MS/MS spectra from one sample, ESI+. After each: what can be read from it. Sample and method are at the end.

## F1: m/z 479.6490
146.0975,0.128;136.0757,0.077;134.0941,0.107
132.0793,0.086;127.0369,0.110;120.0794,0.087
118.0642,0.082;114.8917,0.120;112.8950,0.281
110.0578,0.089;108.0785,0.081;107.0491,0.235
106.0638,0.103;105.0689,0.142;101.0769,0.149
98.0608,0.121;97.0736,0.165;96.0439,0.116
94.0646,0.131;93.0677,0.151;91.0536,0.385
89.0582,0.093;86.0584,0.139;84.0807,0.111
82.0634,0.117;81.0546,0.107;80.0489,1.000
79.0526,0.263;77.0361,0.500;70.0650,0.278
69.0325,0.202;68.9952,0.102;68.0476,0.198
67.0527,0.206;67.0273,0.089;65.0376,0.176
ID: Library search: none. No confident formula. Small ions: 136.0757 C8H10NO+, 107.0491 C7H7O+, 84.0807 C5H10N+, 70.0650 C4H8N+. Retention 2.1 min.

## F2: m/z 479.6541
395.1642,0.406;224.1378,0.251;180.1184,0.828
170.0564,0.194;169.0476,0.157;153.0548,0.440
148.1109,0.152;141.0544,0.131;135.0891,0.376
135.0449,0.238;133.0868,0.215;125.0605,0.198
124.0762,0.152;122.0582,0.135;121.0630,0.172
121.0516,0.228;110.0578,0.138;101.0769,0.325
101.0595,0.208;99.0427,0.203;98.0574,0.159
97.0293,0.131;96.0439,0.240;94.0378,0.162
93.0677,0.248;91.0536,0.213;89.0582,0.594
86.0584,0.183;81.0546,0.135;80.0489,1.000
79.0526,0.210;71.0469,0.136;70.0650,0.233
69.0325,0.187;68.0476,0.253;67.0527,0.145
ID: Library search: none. No confident formula. Small ions: 170.0564 C6H8N3O3+, 153.0548 C8H9O3+, 141.0544 C7H9O3+, 124.0762 C7H10NO+, 101.0595 C5H9O2+, 70.0650 C4H8N+. Retention 2.1 min.

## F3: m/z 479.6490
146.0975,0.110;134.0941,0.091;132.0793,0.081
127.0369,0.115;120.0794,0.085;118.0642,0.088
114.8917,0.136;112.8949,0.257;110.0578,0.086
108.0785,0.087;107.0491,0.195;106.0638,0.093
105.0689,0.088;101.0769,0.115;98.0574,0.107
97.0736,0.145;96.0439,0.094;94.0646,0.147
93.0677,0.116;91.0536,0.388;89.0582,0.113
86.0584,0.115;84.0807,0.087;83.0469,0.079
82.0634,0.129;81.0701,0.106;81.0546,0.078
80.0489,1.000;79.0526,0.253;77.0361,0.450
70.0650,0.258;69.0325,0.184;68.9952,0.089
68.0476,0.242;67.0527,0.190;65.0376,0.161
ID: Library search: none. No confident formula. Small ions: 107.0491 C7H7O+, 84.0807 C5H10N+, 81.0701 C6H9+, 70.0650 C4H8N+. Retention 2.1 min.

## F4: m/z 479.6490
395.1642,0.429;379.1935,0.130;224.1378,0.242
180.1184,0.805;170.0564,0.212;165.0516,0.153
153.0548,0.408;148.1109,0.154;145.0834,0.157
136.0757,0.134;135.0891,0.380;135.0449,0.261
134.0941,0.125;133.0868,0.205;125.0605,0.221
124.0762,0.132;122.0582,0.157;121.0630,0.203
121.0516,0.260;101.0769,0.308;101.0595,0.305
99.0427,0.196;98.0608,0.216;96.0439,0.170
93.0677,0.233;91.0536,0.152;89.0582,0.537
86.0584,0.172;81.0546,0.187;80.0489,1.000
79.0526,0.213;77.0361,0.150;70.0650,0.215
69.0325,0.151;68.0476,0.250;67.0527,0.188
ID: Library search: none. No confident formula. Small ions: 170.0564 C6H8N3O3+, 153.0548 C8H9O3+, 136.0757 C8H10NO+, 124.0762 C7H10NO+, 101.0595 C5H9O2+, 70.0650 C4H8N+. Retention 2.1 min.

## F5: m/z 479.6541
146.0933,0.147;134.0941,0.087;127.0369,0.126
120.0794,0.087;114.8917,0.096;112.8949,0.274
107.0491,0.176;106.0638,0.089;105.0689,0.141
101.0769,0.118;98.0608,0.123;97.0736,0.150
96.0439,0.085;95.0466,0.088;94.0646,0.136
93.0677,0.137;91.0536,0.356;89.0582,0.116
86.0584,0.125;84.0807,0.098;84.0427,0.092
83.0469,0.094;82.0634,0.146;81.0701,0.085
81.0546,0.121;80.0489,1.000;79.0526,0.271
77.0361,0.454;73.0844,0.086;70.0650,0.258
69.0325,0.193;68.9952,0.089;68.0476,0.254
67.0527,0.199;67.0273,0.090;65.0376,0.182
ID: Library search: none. No confident formula. Small ions: 107.0491 C7H7O+, 84.0807 C5H10N+, 81.0701 C6H9+, 70.0650 C4H8N+. Retention 2.1 min.

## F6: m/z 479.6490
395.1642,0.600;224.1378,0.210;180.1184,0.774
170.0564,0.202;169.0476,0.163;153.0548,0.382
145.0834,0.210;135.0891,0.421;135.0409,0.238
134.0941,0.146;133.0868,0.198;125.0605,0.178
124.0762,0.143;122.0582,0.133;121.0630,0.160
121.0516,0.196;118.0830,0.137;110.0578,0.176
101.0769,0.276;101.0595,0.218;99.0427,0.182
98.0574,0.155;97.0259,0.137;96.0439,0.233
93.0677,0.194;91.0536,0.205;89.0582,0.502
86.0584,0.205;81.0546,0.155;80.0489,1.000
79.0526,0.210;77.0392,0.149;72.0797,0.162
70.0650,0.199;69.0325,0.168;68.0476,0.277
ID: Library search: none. No confident formula. Small ions: 170.0564 C6H8N3O3+, 153.0548 C8H9O3+, 124.0762 C7H10NO+, 101.0595 C5H9O2+, 70.0650 C4H8N+. Retention 2.1 min.

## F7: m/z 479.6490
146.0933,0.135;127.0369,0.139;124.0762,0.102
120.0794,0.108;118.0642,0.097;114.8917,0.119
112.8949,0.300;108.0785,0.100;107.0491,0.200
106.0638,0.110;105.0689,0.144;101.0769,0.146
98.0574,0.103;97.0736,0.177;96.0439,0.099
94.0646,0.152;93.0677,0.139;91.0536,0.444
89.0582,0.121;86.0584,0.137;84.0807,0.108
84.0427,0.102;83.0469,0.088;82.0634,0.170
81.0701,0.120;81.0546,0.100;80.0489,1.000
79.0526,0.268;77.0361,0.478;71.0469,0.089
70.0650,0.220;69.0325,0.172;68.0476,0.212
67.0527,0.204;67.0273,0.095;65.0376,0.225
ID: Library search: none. No confident formula. Small ions: 124.0762 C7H10NO+, 107.0491 C7H7O+, 84.0807 C5H10N+, 81.0701 C6H9+, 70.0650 C4H8N+. Retention 2.1 min.

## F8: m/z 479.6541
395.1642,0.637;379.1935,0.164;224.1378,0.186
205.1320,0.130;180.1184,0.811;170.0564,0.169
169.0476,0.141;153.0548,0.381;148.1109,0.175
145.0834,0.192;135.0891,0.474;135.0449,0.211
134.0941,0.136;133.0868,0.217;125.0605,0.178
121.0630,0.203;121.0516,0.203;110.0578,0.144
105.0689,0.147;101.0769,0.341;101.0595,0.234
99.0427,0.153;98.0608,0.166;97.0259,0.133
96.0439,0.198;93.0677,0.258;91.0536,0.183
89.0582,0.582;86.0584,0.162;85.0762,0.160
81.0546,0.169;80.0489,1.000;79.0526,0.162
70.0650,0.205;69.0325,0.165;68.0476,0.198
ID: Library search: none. No confident formula. Small ions: 170.0564 C6H8N3O3+, 153.0548 C8H9O3+, 101.0595 C5H9O2+, 85.0762 C4H9N2+, 70.0650 C4H8N+. Retention 2.1 min.

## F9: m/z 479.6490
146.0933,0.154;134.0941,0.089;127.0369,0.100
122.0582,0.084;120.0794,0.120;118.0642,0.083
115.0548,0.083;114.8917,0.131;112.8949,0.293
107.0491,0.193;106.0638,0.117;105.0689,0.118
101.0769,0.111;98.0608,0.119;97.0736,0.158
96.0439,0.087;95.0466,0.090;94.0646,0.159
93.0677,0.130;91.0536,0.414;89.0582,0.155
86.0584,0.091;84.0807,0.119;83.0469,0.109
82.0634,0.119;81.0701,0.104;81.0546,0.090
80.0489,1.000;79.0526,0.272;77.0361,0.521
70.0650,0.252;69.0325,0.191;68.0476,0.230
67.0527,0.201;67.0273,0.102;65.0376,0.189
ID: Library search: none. No confident formula. Small ions: 107.0491 C7H7O+, 84.0807 C5H10N+, 81.0701 C6H9+, 70.0650 C4H8N+. Retention 2.1 min.

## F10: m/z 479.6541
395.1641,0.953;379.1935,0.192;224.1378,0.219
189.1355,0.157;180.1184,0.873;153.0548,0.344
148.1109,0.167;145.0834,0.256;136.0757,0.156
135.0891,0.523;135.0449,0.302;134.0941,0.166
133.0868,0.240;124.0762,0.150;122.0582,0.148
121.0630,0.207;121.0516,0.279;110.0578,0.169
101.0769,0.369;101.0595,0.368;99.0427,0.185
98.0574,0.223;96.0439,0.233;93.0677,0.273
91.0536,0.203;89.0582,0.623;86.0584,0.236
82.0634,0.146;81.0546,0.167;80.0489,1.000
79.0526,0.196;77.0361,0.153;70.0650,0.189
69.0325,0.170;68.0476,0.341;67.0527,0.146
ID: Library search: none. No confident formula. Small ions: 153.0548 C8H9O3+, 136.0757 C8H10NO+, 124.0762 C7H10NO+, 101.0595 C5H9O2+, 70.0650 C4H8N+. Retention 2.1 min.

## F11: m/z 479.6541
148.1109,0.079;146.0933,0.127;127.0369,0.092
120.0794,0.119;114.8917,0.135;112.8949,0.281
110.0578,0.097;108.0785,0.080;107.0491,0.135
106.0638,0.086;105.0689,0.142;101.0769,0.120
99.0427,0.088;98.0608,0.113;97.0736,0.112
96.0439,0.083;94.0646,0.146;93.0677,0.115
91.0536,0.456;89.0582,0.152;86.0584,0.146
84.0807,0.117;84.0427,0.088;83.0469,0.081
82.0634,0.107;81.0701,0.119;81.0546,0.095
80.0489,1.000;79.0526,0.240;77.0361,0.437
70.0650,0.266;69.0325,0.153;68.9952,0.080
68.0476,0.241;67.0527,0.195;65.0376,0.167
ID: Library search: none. No confident formula. Small ions: 107.0491 C7H7O+, 84.0807 C5H10N+, 81.0701 C6H9+, 70.0650 C4H8N+. Retention 2.1 min.

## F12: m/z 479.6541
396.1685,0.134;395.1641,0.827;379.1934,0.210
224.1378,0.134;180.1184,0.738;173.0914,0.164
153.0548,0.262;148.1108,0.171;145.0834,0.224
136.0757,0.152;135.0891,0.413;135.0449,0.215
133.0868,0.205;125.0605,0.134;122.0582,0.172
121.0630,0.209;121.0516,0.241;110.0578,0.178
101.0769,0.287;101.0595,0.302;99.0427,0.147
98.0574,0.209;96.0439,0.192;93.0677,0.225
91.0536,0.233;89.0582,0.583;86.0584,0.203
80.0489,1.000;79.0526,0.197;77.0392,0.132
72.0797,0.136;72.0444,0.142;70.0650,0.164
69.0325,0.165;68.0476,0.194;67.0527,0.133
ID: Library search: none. No confident formula. Small ions: 153.0548 C8H9O3+, 136.0757 C8H10NO+, 101.0595 C5H9O2+, 72.0444 C3H6NO+, 70.0650 C4H8N+. Retention 2.1 min.

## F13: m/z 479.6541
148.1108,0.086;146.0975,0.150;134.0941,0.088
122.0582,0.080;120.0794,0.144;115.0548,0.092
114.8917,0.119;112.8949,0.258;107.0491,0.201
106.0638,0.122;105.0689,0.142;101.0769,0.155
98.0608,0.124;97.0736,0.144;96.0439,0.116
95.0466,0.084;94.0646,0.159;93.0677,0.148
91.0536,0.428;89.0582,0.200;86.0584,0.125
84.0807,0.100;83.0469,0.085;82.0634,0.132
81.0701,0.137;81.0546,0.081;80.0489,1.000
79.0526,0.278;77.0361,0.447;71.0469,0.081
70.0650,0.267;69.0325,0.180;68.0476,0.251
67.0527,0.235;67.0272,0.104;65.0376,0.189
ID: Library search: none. No confident formula. Small ions: 107.0491 C7H7O+, 84.0807 C5H10N+, 81.0701 C6H9+, 70.0650 C4H8N+. Retention 2.1 min.

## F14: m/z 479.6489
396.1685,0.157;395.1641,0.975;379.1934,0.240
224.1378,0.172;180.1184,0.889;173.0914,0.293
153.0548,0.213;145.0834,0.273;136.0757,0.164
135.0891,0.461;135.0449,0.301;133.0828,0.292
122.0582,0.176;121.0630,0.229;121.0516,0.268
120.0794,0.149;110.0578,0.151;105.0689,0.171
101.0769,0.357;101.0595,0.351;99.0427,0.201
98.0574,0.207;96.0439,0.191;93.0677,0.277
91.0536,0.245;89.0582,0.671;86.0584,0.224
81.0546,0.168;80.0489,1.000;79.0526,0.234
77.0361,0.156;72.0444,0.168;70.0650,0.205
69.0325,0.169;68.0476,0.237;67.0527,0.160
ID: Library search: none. No confident formula. Small ions: 153.0548 C8H9O3+, 136.0757 C8H10NO+, 101.0595 C5H9O2+, 72.0444 C3H6NO+, 70.0650 C4H8N+. Retention 2.1 min.

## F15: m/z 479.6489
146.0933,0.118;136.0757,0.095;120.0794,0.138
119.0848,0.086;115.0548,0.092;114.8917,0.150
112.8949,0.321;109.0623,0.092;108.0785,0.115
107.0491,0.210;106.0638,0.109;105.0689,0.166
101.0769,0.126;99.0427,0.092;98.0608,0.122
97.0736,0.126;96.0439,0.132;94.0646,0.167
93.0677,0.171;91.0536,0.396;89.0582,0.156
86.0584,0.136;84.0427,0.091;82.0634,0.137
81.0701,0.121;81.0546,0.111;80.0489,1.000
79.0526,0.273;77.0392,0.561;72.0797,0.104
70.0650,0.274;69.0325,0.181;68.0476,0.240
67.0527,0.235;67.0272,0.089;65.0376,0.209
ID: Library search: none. No confident formula. Small ions: 136.0757 C8H10NO+, 107.0491 C7H7O+, 81.0701 C6H9+, 70.0650 C4H8N+. Retention 2.1 min.

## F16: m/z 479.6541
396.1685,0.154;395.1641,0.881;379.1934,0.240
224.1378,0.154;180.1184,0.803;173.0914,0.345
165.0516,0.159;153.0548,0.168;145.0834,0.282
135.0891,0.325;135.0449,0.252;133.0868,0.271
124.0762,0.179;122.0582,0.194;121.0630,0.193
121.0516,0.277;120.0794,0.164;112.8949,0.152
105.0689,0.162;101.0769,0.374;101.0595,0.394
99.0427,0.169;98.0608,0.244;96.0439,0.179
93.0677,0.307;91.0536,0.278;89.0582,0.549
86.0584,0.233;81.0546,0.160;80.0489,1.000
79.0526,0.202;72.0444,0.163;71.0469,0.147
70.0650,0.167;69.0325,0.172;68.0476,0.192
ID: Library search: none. No confident formula. Small ions: 153.0548 C8H9O3+, 124.0762 C7H10NO+, 101.0595 C5H9O2+, 72.0444 C3H6NO+, 70.0650 C4H8N+. Retention 2.1 min.

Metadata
Source given for the study: Water
Material: drinking water passive sampler extract
Method: in-house method, reversed-phase LC-HRMS
